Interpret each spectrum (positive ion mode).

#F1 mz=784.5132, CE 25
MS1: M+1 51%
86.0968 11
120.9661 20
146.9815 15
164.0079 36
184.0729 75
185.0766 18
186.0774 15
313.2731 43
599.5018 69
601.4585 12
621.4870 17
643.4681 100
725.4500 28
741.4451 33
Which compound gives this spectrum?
Ion formula C42H75NO10P+; adduct and structure open. Eluted at 504 s.

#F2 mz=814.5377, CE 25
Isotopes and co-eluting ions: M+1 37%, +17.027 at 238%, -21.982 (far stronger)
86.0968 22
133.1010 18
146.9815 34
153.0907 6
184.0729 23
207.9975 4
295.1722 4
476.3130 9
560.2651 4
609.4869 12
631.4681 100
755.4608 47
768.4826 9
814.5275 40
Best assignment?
Ion formula probably C45H78NNaO8P+. Eluted at 511 s.
Peak formulas, by exact mass: 86.0968 = C5H12N+ | 133.1010 = C10H13+ | 146.9815 = C2H5NaO4P+ | 153.0907 = C9H13O2+ | 207.9975 = C3H8NNaO6P+ | 631.4681 = C33H69NaO7P+ | 755.4608 = C42H69NaO8P+ loss of C3H9N | 814.5275 = C45H78NNaO8P+ precursor

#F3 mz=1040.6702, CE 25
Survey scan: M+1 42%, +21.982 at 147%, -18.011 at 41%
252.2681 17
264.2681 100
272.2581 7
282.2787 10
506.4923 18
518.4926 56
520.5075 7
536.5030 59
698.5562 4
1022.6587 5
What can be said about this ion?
Ion C52H98NO19+, likely [M+H]+ of C52H97NO19; structure open. Eluted at 519 s.
Peak formulas, by exact mass: 252.2681 = C17H34N+ | 264.2681 = C18H34N+ | 272.2581 = C16H34NO2+ | 282.2787 = C18H36NO+ | 506.4923 = C33H64NO2+ | 518.4926 = C34H64NO2+ | 698.5562 = C40H76NO8+

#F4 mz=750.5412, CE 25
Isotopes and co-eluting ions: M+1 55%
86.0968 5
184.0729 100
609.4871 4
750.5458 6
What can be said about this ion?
Ion formula probably C43H77NO7P+. Eluted at 512 s.
Peak formulas, by exact mass: 86.0968 = C5H12N+ | 184.0729 = C5H15NO4P+ | 750.5458 = C43H77NO7P+ precursor

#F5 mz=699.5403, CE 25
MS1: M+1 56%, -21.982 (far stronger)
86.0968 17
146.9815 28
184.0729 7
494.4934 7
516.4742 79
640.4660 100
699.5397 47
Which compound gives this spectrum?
Ion formula C37H77N2NaO6P+; adduct and structure open. Eluted at 502 s.
Peak formulas, by exact mass: 86.0968 = C5H12N+ | 146.9815 = C2H5NaO4P+ | 494.4934 = C32H64NO2+ | 516.4742 = C32H63NNaO2+ | 699.5397 = C37H77N2NaO6P+ precursor

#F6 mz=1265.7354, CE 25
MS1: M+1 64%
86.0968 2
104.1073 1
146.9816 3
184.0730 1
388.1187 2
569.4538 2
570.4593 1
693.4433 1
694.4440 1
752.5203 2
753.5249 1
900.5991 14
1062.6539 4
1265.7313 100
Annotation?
Ion formula probably C60H110N2NaO24+. Another ion of the same compound would help confirm this. Eluted at 505 s.

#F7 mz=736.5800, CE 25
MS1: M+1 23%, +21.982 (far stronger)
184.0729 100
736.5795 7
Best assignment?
Tentatively the lipid PC O-32:0;O (C40H82NO8P, [M+H]+). Eluted at 511 s.
Peak formulas, by exact mass: 184.0729 = C5H15NO4P+ | 736.5795 = C40H83NO8P+ precursor

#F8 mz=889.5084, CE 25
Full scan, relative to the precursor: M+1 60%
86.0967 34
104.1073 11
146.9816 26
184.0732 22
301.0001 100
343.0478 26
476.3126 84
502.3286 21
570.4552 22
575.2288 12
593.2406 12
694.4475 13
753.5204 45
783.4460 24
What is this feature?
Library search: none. No formula scored well. Small ions: 104.1073 C5H14NO+, 86.0967 C5H12N+. Eluted at 507 s.

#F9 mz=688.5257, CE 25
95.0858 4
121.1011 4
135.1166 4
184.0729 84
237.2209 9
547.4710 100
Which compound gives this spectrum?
Probably PC O-30:2, C38H74NO7P, as [M+H]+. The spectrum may be mixed. Eluted at 519 s.
Peak formulas, by exact mass: 95.0858 = C7H11+ | 121.1011 = C9H13+ | 135.1166 = C10H15+ | 184.0729 = C5H15NO4P+ | 237.2209 = C16H29O+ | 547.4710 = C35H63O4+

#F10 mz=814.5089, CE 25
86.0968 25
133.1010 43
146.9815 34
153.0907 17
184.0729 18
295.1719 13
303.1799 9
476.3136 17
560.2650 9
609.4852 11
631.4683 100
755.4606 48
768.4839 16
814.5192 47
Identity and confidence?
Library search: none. No formula scored well. Small ions: 133.1010 C10H13+, 86.0968 C5H12N+. Eluted at 508 s.

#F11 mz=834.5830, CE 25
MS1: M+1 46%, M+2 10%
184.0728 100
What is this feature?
Tentatively the lipid PC 36:2;O3 (C44H84NO11P, [M+H]+). Eluted at 517 s.
Peak formulas, by exact mass: 184.0728 = C5H15NO4P+

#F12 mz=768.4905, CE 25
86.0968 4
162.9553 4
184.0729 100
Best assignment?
Ion formula probably C40H76KNO8P+. Another ion of the same compound would help confirm this. The spectrum may be mixed. Eluted at 516 s.
Peak formulas, by exact mass: 86.0968 = C5H12N+ | 162.9553 = C2H5KO4P+

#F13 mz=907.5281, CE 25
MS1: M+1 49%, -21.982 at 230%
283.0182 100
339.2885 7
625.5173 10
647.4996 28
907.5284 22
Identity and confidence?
Ion formula C47H81NaO13P+; adduct and structure open. Eluted at 500 s.

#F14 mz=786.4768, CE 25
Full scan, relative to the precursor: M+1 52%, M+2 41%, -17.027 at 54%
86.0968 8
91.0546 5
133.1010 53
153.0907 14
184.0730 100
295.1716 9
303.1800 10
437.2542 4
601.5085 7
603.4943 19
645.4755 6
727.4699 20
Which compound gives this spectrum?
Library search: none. No formula scored well. Small ions: 133.1010 C10H13+, 91.0546 C7H7+, 86.0968 C5H12N+. Eluted at 507 s.

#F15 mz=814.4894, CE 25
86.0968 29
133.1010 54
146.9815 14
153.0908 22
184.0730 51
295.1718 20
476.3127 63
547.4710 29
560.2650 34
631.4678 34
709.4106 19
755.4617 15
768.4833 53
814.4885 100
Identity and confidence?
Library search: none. No formula scored well. Small ions: 133.1010 C10H13+, 86.0968 C5H12N+. Eluted at 505 s.

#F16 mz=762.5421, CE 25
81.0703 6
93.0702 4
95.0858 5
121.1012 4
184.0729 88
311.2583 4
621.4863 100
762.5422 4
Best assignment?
Ion formula probably C44H77NO7P+. Another ion of the same compound would help confirm this. The spectrum may be mixed. Eluted at 501 s.
Peak formulas, by exact mass: 81.0703 = C6H9+ | 93.0702 = C7H9+ | 95.0858 = C7H11+ | 121.1012 = C9H13+ | 184.0729 = C5H15NO4P+ | 311.2583 = C19H35O3+ | 762.5422 = C44H77NO7P+ precursor

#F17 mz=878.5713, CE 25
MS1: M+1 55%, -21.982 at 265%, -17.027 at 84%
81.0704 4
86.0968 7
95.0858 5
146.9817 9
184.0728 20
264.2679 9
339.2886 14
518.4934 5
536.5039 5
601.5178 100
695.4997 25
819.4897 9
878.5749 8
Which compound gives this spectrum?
Ion C45H85NO13P+, likely [M+NH4]+ of C45H81O13P; structure open. Eluted at 519 s.
Peak formulas, by exact mass: 81.0704 = C6H9+ | 95.0858 = C7H11+ | 184.0728 = C5H15NO4P+ | 264.2679 = C18H34N+ | 339.2886 = C21H39O3+ | 518.4934 = C34H64NO2+ | 536.5039 = C34H66NO3+ | 601.5178 = C39H69O4+ | 695.4997 = C40H72O7P+ | 878.5749 = C45H85NO13P+ precursor

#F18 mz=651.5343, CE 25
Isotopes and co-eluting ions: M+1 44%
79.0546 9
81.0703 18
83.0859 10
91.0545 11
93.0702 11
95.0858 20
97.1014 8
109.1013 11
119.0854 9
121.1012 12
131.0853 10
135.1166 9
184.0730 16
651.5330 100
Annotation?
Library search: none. Tentative formulas, best first: C43H71O4+ (100% of fragment height). If C43H71O4+: peaks explained: 135.1166 C10H15+, 131.0853 C10H11+, 121.1012 C9H13+, 119.0854 C9H11+, 109.1013 C8H13+, 97.1014 C7H13+, 95.0858 C7H11+, 93.0702 C7H9+, 91.0545 C7H7+, 83.0859 C6H11+, 81.0703 C6H9+, 79.0546 C6H7+. Eluted at 503 s.

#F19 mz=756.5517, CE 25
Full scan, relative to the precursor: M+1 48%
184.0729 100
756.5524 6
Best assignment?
Ion C42H79NO8P+, likely [M+H]+ of C42H78NO8P; structure open. Eluted at 513 s.
Peak formulas, by exact mass: 184.0729 = C5H15NO4P+ | 756.5524 = C42H79NO8P+ precursor

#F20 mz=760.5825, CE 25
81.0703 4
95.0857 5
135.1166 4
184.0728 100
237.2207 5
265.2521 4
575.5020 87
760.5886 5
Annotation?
Ion C42H83NO8P+, likely [M+H]+ of C42H82NO8P; structure open. Class: Glycerophospholipids. The spectrum may be mixed. Eluted at 503 s.
Peak formulas, by exact mass: 81.0703 = C6H9+ | 95.0857 = C7H11+ | 135.1166 = C10H15+ | 184.0728 = C5H15NO4P+ | 237.2207 = C16H29O+ | 265.2521 = C18H33O+ | 575.5020 = C37H67O4+ | 760.5886 = C42H83NO8P+ precursor

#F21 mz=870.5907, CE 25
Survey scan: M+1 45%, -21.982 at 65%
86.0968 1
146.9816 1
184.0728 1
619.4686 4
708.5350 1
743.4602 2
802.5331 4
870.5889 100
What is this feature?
Ion formula C45H85NNaO13+; adduct and structure open. Another ion of the same compound would help confirm this. Eluted at 515 s.

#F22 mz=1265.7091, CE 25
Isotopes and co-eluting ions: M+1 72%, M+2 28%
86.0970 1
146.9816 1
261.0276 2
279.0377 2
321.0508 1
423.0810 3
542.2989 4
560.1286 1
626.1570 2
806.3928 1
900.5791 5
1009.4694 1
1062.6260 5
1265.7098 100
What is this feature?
Tentatively CCCCCCCCCCCCCC=CC(O)C(COC1OC(CO)C(OC2OC(COC3OC(CO)C(O)C(O)C3NC(C)=O)C(O)C(OC3OC(CO)C(O)C(O)C3O)C2O)C(O)C1O)NC(=O)CCCCCCCCCCCCCCC or a related isomer (C60H110N2O23, [M+K]+). Another ion of the same compound would help confirm this. Eluted at 517 s.
Peak formulas, by exact mass: 86.0970 = C5H12N+ | 261.0276 = C10H10KN2O4+ | 279.0377 = C10H12KN2O5+ | 321.0508 = C17H9N2O5+ | 806.3928 = C36H65KNO16+ | 900.5791 = C46H87KNO13+ | 1265.7098 = C60H110KN2O23+ precursor

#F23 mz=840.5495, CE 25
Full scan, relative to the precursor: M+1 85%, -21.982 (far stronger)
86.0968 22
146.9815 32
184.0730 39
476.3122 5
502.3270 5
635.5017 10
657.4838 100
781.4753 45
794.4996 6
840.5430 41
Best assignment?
Ion C47H80NNaO8P+, likely [M+Na]+ of C47H80NO8P; structure open. Eluted at 518 s.
Peak formulas, by exact mass: 86.0968 = C5H12N+ | 146.9815 = C2H5NaO4P+ | 476.3122 = C22H48NNaO6P+ | 502.3270 = C24H50NNaO6P+ | 840.5430 = C47H80NNaO8P+ precursor

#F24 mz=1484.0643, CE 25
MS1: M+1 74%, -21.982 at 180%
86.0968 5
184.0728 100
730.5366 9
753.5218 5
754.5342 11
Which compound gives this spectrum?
Ion formula probably C82H153N2O16P2+. Eluted at 496 s.
Peak formulas, by exact mass: 86.0968 = C5H12N+ | 184.0728 = C5H15NO4P+

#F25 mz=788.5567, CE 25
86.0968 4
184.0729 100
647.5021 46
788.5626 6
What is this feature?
Ion formula probably C46H79NO7P+. The spectrum may be mixed. Eluted at 515 s.
Peak formulas, by exact mass: 86.0968 = C5H12N+ | 184.0729 = C5H15NO4P+ | 788.5626 = C46H79NO7P+ precursor

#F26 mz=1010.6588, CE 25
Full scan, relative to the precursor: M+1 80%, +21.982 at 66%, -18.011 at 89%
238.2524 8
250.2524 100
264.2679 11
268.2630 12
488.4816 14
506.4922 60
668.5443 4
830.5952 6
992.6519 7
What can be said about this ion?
Ion C51H96NO18+, likely [M+H]+ of C51H95NO18; structure open. Eluted at 499 s.
Peak formulas, by exact mass: 238.2524 = C16H32N+ | 250.2524 = C17H32N+ | 264.2679 = C18H34N+ | 268.2630 = C17H34NO+ | 488.4816 = C33H62NO+ | 506.4922 = C33H64NO2+ | 992.6519 = C51H94NO17+ loss of H2O
Ranked candidates for C51H95NO18 [M+H]+: CCCCCCCCCCCCC=CC(O)C(COC1OC(CO)C(OC2OC(CO)C(OC3OC(CO)C(O)C(O)C3O)C(O)C2O)C(O)C1O)NC(=O)CCCCCCCCCCCCCCC: 0.28 | none of these: 0.72

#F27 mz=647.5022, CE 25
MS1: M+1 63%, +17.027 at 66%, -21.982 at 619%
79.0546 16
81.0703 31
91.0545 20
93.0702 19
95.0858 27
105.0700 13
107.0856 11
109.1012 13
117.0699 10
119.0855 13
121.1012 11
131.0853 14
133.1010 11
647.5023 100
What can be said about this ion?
Ion C43H67O4+, likely [M+H-H2O]+ of C43H68O5; structure open. Eluted at 516 s.
Peak formulas, by exact mass: 79.0546 = C6H7+ | 81.0703 = C6H9+ | 91.0545 = C7H7+ | 93.0702 = C7H9+ | 95.0858 = C7H11+ | 105.0700 = C8H9+ | 107.0856 = C8H11+ | 109.1012 = C8H13+ | 117.0699 = C9H9+ | 119.0855 = C9H11+ | 121.1012 = C9H13+ | 131.0853 = C10H11+ | 133.1010 = C10H13+ | 647.5023 = C43H67O4+ precursor

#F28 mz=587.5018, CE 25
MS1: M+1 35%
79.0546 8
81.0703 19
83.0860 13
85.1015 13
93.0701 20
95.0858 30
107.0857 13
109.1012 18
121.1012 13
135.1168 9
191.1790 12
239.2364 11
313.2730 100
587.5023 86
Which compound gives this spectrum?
Ion formula probably C38H67O4+. Eluted at 507 s.
Peak formulas, by exact mass: 79.0546 = C6H7+ | 81.0703 = C6H9+ | 83.0860 = C6H11+ | 85.1015 = C6H13+ | 93.0701 = C7H9+ | 95.0858 = C7H11+ | 107.0857 = C8H11+ | 109.1012 = C8H13+ | 121.1012 = C9H13+ | 135.1168 = C10H15+ | 191.1790 = C14H23+ | 239.2364 = C16H31O+ | 313.2730 = C19H37O3+ | 587.5023 = C38H67O4+ precursor

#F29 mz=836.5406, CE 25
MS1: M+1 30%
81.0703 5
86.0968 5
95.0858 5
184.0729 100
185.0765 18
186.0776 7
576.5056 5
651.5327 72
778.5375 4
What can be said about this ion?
Ion C46H79NO10P+, likely [M+H]+ of C46H78NO10P; structure open. A better scan would help confirm this. Eluted at 515 s.
Peak formulas, by exact mass: 81.0703 = C6H9+ | 86.0968 = C5H12N+ | 95.0858 = C7H11+ | 184.0729 = C5H15NO4P+ | 778.5375 = C44H77NO8P+ loss of C2H2O2

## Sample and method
Sample origin: Homo sapiens
Instrument: ABI Sciex 6600 TripleTOF
Material: Cultured cells
Strain: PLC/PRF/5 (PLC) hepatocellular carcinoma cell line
Genotype: wild type
Sample: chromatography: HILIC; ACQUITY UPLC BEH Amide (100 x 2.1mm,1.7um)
Data set: A Mammalian Conserved Circular RNA CircLARP2 Regulates Hepatocellular Carcinoma Metastasis and Lipid Metabolism (Part 1)
